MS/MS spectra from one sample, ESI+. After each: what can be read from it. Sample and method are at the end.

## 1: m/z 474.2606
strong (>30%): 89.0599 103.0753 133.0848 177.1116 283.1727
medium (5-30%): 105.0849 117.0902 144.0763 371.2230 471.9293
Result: Small ions: 89.0599 C4H9O2+. Often a marker: 89.0599 (polyethylene glycol unit); isomers are possible. Candidate ion formulas, none certain: C23H41NO7P+ 0.25. Elutes at 3.9 min.

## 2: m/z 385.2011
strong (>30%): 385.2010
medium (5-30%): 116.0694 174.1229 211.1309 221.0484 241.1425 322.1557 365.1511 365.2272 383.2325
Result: Small ions: 116.0694 C5H10NO2+. Elutes at 4.2 min.

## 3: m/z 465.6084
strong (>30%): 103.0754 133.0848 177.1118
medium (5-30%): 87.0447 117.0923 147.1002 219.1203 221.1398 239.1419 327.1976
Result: Small ions: 87.0447 C4H7O2+. Elutes at 3.9 min.

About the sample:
Species: Homo sapiens
Acquired on: maXis
Sample metadata: method: reverse phase C18, positive ESI, Maxis Impact II; clinical group: healthy; time: Week 6; material: skin swab, chest
Dataset: Lululemon clothes study
